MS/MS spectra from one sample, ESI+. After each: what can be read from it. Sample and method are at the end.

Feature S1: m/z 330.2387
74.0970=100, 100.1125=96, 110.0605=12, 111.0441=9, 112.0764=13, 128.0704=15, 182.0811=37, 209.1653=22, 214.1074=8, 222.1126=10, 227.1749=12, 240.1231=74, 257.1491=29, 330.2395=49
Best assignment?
Ion formula C16H32N3O4+; adduct and structure open. This scan alone may not settle the call. Retention 103 s.
Peak formulas, by exact mass: 74.0970: C4H12N+ | 100.1125: C6H14N+ | 110.0605: C6H8NO+ | 111.0441: C6H7O2+ | 112.0764: C6H10NO+ | 128.0704: C6H10NO2+ | 209.1653: C12H21N2O+ | 214.1074: C10H16NO4+ | 227.1749: C12H23N2O2+ | 257.1491: C12H21N2O4+ | 330.2395: precursor

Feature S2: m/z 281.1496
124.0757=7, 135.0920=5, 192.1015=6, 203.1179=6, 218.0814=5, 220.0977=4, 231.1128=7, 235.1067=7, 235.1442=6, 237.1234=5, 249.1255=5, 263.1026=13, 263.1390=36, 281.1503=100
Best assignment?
Best ion formula, uncertain: C14H21N2O4+. Retention 103 s.
Peak formulas, by exact mass: 124.0757: C7H10NO+ | 135.0920: C8H11N2+ | 192.1015: C11H14NO2+ | 203.1179: C12H15N2O+ | 218.0814: C12H12NO3+ | 220.0977: C12H14NO3+ | 231.1128: C13H15N2O2+ | 235.1442: C13H19N2O2+ | 237.1234: C12H17N2O3+ | 263.1390: C14H19N2O3+ | 281.1503: precursor

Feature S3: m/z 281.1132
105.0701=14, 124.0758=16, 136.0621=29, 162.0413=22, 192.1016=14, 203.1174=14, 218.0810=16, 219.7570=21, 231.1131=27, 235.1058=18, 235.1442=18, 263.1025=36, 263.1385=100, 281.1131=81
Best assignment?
Ion formula C13H17N2O5+; adduct and structure open. This scan alone may not settle the call. Retention 104 s.

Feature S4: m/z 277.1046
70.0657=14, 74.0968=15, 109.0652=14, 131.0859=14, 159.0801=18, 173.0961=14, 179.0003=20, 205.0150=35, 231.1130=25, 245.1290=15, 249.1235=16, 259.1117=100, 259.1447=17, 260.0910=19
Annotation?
Fragments with one fitting formula: 131.0859 C10H11+, 109.0652 C7H9O+, 74.0968 C4H12N+, 70.0657 C4H8N+. Retention 105 s.

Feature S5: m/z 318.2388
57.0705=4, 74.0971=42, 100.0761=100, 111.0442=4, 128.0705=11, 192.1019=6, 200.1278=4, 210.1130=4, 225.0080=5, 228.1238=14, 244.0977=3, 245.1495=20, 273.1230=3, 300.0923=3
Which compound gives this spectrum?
Likely formula C15H28N2O4 ([M+NH4]+, ion C15H32N3O4+). This scan alone may not settle the call. Retention 105 s.
Peak formulas, by exact mass: 74.0971: C4H12N+ | 100.0761: C5H10NO+ | 111.0442: C6H7O2+ | 128.0705: C6H10NO2+ | 200.1278: C10H18NO3+ | 245.1495: C11H21N2O4+

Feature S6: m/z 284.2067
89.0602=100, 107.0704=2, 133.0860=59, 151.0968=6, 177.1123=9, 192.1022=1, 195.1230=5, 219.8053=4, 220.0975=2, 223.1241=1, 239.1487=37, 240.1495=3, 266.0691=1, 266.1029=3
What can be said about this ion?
Tentatively 3,6,9,12,15-Pentaoxaheptadecan-1-ol, CCOCCOCCOCCOCCOCCO (C12H26O6, [M+NH4]+). Class: Organooxygen compounds. Retention 106 s.
Peak formulas, by exact mass: 89.0602: C4H9O2+ | 133.0860: C6H13O3+ | 151.0968: C6H15O4+ | 195.1230: C8H19O5+ | 239.1487: C10H23O6+
Candidates for C12H26O6 [M+NH4]+, with the chance of each: 3,6,9,12,15-Pentaoxaheptadecan-1-ol, CCOCCOCCOCCOCCOCCO, p=0.54 | none of these, p=0.46

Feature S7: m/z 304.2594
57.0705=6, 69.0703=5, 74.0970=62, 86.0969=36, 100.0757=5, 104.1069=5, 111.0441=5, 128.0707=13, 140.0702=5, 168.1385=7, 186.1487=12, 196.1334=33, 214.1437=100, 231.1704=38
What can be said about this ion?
Best ion formula, uncertain: C15H34N3O3+. This scan alone may not settle the call. Retention 106 s.
Peak formulas, by exact mass: 57.0705: C4H9+ | 69.0703: C5H9+ | 74.0970: C4H12N+ | 86.0969: C5H12N+ | 100.0757: C5H10NO+ | 104.1069: C5H14NO+ | 111.0441: C6H7O2+ | 128.0707: C6H10NO2+ | 140.0702: C7H10NO2+ | 186.1487: C10H20NO2+ | 231.1704: C11H23N2O3+

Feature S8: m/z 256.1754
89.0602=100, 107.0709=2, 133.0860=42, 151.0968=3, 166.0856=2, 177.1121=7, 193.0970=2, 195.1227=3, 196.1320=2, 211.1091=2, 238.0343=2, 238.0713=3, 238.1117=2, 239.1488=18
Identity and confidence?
[M+NH4]+ of C10H22O6, probably pentaethylene glycol, OCCOCCOCCOCCOCCO. Retention 107 s.
Peak formulas, by exact mass: 89.0602: C4H9O2+ (piece *CCOCCO) | 133.0860: C6H13O3+ (piece *CCOCCOCCO) | 177.1121: C8H17O4+ (piece *CCOCCOCCOCCO) | 239.1488: C10H23O6+
Candidates for C10H22O6 [M+NH4]+, with the chance of each: pentaethylene glycol, OCCOCCOCCOCCOCCO, p=0.90 | none of these, p=0.10

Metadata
Source given for the study: environmental samples
Mass spectrometer: Q Exactive
Setting: shipboard incubation experiment
Method: LC-MS/MS positive mode, Q Exactive
Material: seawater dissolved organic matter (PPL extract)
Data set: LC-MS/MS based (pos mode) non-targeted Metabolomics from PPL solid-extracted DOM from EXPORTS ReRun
